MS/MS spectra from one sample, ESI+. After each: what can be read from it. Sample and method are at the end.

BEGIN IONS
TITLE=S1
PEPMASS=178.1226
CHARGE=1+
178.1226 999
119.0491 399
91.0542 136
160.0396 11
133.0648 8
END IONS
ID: Fragments with one fitting formula: 91.0542 C7H7+. Commonly read as 91.0542 (benzyl or tropylium), though other structures fit. Elutes at 1.9 min.

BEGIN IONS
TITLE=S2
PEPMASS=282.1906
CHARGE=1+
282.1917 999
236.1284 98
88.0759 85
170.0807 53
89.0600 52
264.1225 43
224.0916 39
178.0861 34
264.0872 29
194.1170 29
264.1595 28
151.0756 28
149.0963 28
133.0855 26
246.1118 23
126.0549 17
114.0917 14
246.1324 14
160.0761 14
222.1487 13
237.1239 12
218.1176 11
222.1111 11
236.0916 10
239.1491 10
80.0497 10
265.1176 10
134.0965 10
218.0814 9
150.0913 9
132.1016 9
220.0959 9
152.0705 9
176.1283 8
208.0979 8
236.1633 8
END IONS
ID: Fragments with one fitting formula: 150.0913 C9H12NO+, 149.0963 C10H13O+, 134.0965 C9H12N+, 114.0917 C6H12NO+, 89.0600 C4H9O2+, 88.0759 C4H10NO+, 80.0497 C5H6N+. Commonly read as 89.0600 (polyethylene glycol unit), though other structures fit. Elutes at 1.9 min.

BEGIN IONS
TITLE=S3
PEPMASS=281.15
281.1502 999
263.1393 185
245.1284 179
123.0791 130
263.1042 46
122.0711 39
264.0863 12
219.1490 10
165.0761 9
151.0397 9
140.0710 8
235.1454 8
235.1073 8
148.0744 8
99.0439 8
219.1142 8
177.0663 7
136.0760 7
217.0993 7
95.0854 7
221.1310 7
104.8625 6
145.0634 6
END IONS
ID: Fragments with one fitting formula: 122.0711 C6H8N3+. Elutes at 1.9 min.

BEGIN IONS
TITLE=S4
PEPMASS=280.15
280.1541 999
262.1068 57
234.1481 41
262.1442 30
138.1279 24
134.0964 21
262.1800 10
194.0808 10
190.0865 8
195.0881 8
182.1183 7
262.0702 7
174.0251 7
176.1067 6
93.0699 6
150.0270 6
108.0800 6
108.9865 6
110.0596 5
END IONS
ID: Fragments with one fitting formula: 93.0699 C7H9+. Elutes at 1.9 min.

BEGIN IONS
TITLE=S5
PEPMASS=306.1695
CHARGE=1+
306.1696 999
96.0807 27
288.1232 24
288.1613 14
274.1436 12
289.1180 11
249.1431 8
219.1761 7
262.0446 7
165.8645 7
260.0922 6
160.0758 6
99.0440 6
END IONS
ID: Fragments with one fitting formula: 99.0440 C5H7O2+, 96.0807 C6H10N+. Elutes at 1.9 min.

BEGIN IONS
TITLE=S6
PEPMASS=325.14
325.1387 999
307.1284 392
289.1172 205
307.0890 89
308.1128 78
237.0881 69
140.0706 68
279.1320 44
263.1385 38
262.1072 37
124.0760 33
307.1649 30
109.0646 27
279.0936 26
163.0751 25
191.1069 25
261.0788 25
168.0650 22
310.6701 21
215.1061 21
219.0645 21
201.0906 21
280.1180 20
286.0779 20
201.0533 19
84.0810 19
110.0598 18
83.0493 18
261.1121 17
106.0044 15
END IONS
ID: Fragments with one fitting formula: 140.0706 C7H10NO2+, 124.0760 C7H10NO+, 109.0646 C7H9O+. Elutes at 2.0 min.

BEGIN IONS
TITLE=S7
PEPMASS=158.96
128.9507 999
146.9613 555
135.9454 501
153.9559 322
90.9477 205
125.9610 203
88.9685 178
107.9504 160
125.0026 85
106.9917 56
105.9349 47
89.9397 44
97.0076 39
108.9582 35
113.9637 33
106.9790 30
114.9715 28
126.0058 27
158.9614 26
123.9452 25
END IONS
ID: Reads as inorganic or metal-containing ion. Elutes at 2.0 min.

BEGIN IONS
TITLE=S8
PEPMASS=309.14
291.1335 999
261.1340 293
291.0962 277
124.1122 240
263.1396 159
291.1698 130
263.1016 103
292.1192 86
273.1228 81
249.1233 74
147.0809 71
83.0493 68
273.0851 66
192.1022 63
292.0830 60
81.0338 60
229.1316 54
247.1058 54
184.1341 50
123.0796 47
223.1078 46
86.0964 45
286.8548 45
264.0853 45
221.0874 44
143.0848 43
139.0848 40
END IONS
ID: Fragments with one fitting formula: 124.1122 C8H14N+, 83.0493 C5H7O+, 81.0338 C5H5O+. Elutes at 2.0 min.

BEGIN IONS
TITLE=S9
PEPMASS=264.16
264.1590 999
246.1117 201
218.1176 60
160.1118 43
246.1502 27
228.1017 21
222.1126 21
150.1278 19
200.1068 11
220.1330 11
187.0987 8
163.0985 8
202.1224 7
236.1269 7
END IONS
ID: Fragments with one fitting formula: 160.1118 C11H14N+, 150.1278 C10H16N+. Elutes at 2.0 min.

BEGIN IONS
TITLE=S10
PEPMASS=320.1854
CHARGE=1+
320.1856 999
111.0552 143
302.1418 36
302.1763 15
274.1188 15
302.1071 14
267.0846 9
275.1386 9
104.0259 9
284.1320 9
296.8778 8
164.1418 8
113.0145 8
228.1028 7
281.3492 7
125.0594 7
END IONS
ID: Fragments with one fitting formula: 111.0552 C5H7N2O+. Elutes at 2.0 min.

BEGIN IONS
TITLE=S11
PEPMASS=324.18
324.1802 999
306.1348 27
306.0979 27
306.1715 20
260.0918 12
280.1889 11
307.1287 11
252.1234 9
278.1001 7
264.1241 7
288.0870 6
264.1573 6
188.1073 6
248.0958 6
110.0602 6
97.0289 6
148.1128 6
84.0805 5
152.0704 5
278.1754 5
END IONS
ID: Fragments with one fitting formula: 152.0704 C8H10NO2+, 148.1128 C10H14N+, 110.0602 C6H8NO+, 97.0289 C5H5O2+, 84.0805 C5H10N+. Commonly read as 84.0805 (lysine or pipecolate immonium), though other structures fit. Elutes at 2.0 min.

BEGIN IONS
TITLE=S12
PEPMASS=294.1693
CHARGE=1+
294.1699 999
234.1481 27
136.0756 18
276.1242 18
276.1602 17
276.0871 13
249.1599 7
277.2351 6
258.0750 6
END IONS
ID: Fragments with one fitting formula: 136.0756 C8H10NO+. Commonly read as 136.0756 (tyrosine immonium), though other structures fit. Elutes at 2.0 min.

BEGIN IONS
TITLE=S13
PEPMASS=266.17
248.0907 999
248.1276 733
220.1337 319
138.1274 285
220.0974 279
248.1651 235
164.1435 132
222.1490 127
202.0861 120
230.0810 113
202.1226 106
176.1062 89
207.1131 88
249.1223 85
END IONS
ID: Fragments with one fitting formula: 164.1435 C11H18N+, 138.1274 C9H16N+. Elutes at 2.0 min.

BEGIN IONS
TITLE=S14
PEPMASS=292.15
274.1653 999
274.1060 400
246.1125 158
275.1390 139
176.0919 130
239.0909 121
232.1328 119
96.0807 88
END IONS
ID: Likely calcium adduct ion: CaC11H28N2O2S+. Elutes at 2.0 min.

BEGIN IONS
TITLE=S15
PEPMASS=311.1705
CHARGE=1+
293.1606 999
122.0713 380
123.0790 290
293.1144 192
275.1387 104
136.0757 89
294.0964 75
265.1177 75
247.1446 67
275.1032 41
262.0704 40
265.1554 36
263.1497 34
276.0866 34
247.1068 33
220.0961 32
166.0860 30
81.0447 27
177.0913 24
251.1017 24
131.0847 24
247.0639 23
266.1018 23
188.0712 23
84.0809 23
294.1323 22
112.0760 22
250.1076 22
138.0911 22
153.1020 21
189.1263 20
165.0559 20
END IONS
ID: Fragments with one fitting formula: 136.0757 C8H10NO+, 122.0713 C6H8N3+. Elutes at 2.0 min.

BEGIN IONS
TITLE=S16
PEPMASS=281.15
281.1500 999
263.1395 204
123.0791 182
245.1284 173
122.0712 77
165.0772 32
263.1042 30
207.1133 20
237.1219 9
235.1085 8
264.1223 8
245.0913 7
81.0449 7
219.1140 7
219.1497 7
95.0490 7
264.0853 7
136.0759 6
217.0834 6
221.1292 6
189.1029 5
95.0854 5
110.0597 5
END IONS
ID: Fragments with one fitting formula: 122.0712 C6H8N3+. Elutes at 2.0 min.

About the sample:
Source given for the study: environmental samples
MS platform: Q Exactive
Sample metadata: extract: PPL solid phase extraction; material: coral reef seawater dissolved organic matter; setting: coral reef
Project: Coral Reef DOM - HRAMP
MassIVE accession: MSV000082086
